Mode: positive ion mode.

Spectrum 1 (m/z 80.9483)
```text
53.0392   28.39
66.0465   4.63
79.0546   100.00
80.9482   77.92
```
Not annotated. Observed at 7.1 min. Collision energy 40.

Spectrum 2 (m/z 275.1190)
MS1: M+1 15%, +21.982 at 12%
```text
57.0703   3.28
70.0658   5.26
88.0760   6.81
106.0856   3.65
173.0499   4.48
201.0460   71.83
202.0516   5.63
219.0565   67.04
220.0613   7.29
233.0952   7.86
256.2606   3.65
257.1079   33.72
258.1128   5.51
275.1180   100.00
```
Precursor loses H2O to 257.1079, C4H8 to 219.0565. Small ions: 88.0760 C4H10NO+. Observed at 7.1 min. Collision energy 40.

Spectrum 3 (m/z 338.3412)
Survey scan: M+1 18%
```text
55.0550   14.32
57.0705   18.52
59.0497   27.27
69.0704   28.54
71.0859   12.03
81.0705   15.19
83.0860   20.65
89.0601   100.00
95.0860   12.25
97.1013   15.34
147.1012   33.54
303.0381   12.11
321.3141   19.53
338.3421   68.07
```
Fragments: 97.1013 C7H13+, 83.0860 C6H11+, 81.0705 C6H9+, 69.0704 C5H9+, 59.0497 C3H7O+, 57.0705 C4H9+. Ion formula C22H44NO+; adduct and structure open. Observed at 7.1 min. Collision energy 40.

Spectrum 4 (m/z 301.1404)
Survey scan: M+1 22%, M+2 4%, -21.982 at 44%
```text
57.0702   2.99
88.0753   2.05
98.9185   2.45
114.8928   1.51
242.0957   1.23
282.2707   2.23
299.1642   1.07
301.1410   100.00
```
Best ion formula, uncertain: C16H22NaO4+. Observed at 7.1 min. Collision energy 40.

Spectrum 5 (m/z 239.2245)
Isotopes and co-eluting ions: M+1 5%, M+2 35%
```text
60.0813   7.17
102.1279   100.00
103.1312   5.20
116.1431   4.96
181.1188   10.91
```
Small ions: 102.1279 C6H16N+, 60.0813 C3H10N+. Observed at 7.1 min. Collision energy 40.

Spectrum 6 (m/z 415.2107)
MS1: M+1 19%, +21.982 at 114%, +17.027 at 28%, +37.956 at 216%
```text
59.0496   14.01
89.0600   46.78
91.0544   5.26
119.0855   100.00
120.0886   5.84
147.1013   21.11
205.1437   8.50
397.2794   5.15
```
Ion formula C24H31O6+; adduct and structure open. This scan alone may not settle the call. Observed at 7.1 min. Collision energy 40.

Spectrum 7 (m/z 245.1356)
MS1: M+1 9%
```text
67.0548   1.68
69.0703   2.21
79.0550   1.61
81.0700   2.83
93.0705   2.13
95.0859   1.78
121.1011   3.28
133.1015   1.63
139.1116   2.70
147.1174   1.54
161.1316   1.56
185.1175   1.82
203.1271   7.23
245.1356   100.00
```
Small ions: 147.1174 C11H15+, 133.1015 C10H13+, 121.1011 C9H13+, 95.0859 C7H11+, 93.0705 C7H9+, 81.0700 C6H9+, 69.0703 C5H9+, 67.0548 C5H7+. Observed at 7.1 min. Collision energy 40.

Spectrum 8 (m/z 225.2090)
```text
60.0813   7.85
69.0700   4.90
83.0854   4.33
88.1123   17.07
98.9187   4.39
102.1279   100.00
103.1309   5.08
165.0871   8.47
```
Small ions: 102.1279 C6H16N+, 88.1123 C5H14N+, 60.0813 C3H10N+. Observed at 7.1 min. Collision energy 40.

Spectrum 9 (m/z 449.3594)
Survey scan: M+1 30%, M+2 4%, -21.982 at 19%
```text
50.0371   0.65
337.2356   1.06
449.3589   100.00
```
Likely formula C26H50O4 ([M+Na]+, ion C26H50NaO4+). Class: Fatty Acyls. Observed at 7.1 min. Collision energy 40.
Structure candidates for C26H50O4 [M+Na]+, most likely first: bis (2ethylhexyl) sebacate, CCCCC(CC)COC(=O)CCCCCCCCC(=O)OCC(CC)CCCC (16%) | Dioctyl sebacate, CCCCCCCCOC(=O)CCCCCCCCC(=O)OCCCCCCCC (12%) | bis(6-methylheptyl) decanedioate, CC(C)CCCCCOC(=O)CCCCCCCCC(=O)OCCCCCC(C)C (7%) | other (65%)

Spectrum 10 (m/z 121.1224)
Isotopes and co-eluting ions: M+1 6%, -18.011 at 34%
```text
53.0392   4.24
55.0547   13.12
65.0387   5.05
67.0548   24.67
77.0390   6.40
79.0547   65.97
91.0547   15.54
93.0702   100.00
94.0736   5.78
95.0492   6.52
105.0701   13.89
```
No confident match or formula. Observed at 7.1 min. Collision energy 40.

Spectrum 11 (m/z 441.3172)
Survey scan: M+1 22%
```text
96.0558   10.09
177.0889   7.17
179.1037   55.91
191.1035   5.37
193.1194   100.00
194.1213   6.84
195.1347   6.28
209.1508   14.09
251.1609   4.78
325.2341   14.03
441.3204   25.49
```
Small ions: 96.0558 C4H6N3+. Formula candidates: C21H41N6O4+ (score 0.30, explains 83%). Observed at 7.1 min. Collision energy 40.

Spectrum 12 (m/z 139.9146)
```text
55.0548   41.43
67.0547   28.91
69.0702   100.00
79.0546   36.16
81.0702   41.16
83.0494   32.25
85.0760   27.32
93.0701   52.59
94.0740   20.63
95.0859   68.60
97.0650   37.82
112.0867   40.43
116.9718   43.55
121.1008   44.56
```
Not annotated. Observed at 7.1 min. Collision energy 40.

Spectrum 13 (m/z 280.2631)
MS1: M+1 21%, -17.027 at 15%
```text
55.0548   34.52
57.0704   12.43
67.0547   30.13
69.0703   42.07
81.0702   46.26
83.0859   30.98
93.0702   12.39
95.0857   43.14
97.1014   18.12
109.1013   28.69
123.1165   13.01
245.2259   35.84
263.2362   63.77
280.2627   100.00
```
Precursor loses NH3 to 263.2362, H2O + NH3 to 245.2259. Assigned ions: 263.2362 C18H31O+, 95.0857 C7H11+, 81.0702 C6H9+. Tentatively the lipid FA 18:2 amide (C18H33NO, [M+H]+). Observed at 7.1 min. Collision energy 40.

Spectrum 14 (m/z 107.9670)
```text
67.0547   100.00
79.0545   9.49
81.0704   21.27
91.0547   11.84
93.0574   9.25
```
No confident match or formula. Observed at 7.1 min. Collision energy 40.

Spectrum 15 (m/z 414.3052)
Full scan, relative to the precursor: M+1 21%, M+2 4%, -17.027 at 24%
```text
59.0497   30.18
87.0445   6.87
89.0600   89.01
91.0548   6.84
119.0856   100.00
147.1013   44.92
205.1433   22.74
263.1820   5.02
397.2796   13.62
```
Precursor loses NH3 to 397.2796. Likely formula C19H40O8 ([M+NH4]+, ion C19H44NO8+). Observed at 7.1 min. Collision energy 40.

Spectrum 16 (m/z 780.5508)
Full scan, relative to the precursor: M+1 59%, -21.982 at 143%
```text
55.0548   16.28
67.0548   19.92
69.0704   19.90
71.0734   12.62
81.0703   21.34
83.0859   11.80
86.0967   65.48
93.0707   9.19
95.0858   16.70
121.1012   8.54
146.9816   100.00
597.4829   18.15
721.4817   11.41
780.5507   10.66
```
Fragment formulas: 146.9816 C2H5NaO4P+, 86.0967 C5H12N+. Likely formula C42H80NO8P ([M+Na]+, ion C42H80NNaO8P+). Observed at 7.1 min. Collision energy 40.

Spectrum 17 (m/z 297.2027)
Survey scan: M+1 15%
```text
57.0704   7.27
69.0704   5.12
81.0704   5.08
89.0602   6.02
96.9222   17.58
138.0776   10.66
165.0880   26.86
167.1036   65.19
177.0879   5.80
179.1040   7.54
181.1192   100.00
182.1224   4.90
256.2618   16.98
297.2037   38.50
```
Small ions: 138.0776 C5H8N5+, 89.0602 C4H9O2+, 81.0704 C6H9+, 69.0704 C5H9+, 57.0704 C4H9+. Formula candidates: C13H25N6O2+ (score 0.38, explains 74%). Observed at 7.1 min. Collision energy 40.

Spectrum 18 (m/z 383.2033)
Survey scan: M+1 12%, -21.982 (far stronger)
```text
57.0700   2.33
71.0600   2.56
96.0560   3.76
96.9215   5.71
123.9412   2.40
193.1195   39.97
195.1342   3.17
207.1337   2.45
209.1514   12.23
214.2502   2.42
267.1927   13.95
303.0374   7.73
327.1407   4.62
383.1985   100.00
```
Precursor loses C4H8 to 327.1407. Small ions: 96.0560 C4H6N3+, 71.0600 C3H7N2+, 57.0700 C4H9+. Formula candidates: C18H32NaO7+ (score 0.10, explains 49%). Observed at 7.1 min. Collision energy 40.

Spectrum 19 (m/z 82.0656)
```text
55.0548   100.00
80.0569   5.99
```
Precursor loses HCN to 55.0548. Best ion formula, uncertain: C5H8N+. Observed at 7.1 min. Collision energy 40.

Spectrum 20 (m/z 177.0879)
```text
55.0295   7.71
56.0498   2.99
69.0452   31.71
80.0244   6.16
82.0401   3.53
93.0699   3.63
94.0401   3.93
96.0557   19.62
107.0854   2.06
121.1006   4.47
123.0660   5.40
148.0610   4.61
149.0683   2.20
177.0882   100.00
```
Assigned ions: 96.0557 C4H6N3+, 69.0452 C3H5N2+, 55.0295 C2H3N2+. Likely formula C7H8N6 ([M+H]+, ion C7H9N6+). Observed at 7.1 min. Collision energy 40.

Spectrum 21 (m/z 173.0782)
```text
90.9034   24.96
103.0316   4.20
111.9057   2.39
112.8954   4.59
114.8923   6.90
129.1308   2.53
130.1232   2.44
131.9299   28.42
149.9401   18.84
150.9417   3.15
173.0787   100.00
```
Likely inorganic or metal-containing ion. Observed at 7.1 min. Collision energy 40.

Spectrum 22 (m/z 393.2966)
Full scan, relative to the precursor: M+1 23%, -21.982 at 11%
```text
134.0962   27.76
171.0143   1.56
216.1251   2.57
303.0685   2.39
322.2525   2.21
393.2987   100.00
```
Small ions: 134.0962 C9H12N+. Observed at 7.1 min. Collision energy 40.

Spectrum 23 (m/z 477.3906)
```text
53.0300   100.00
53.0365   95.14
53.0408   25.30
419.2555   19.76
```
Ion formula C28H54NaO4+; adduct and structure open. Another ion of the same compound would help confirm this. The spectrum may be mixed. Observed at 7.1 min. Collision energy 40.

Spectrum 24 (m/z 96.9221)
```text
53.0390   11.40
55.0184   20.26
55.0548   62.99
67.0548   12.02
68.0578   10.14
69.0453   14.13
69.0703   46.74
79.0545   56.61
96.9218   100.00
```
Unknown. Observed at 7.1 min. Collision energy 40.

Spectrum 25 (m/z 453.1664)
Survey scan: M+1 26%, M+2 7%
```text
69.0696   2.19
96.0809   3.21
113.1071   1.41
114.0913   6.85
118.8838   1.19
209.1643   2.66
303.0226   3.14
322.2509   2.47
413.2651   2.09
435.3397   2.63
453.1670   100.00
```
Best ion formula, uncertain: C24H30KO6+. Another ion of the same compound would help confirm this. Observed at 7.1 min. Collision energy 40.

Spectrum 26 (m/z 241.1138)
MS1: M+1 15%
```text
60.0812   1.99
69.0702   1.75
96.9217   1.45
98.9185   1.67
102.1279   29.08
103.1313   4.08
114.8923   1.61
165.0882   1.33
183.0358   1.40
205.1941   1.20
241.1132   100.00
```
Small ions: 60.0812 C3H10N+. Observed at 7.1 min. Collision energy 40.

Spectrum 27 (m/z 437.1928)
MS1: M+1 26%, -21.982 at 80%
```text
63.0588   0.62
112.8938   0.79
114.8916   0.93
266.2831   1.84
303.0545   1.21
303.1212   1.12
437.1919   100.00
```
Ion formula C24H30NaO6+; adduct and structure open. Another ion of the same compound would help confirm this. Observed at 7.1 min. Collision energy 40.

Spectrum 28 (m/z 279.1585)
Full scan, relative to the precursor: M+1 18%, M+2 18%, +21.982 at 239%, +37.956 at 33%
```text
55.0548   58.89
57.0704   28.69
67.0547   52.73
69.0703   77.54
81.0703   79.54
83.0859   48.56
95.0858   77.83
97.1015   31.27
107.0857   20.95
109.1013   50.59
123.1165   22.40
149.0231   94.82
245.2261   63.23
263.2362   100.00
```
Main product ions: 149.0231 C8H5O3+, 95.0858 C7H11+, 81.0703 C6H9+, 69.0703 C5H9+, 67.0547 C5H7+, 55.0548 C4H7+. Likely formula C16H22O4 ([M+H]+, ion C16H23O4+). Observed at 7.1 min. Collision energy 40.
Structure candidates for C16H22O4 [M+H]+, most likely first: Dibutyl phthalate, CCCCOC(=O)c1ccccc1C(=O)OCCCC (30%) | Diisobutyl phthalate, CC(C)COC(=O)c1ccccc1C(=O)OCC(C)C (11%) | other (59%)

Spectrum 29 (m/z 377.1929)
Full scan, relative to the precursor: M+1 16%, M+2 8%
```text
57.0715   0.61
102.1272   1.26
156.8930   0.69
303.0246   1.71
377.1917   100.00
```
Ion formula C16H34KO7+; adduct and structure open. Another ion of the same compound would help confirm this. Observed at 7.1 min. Collision energy 40.

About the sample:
Source: Homo sapiens
Instrument: Thermo Orbitrap Exploris 120
This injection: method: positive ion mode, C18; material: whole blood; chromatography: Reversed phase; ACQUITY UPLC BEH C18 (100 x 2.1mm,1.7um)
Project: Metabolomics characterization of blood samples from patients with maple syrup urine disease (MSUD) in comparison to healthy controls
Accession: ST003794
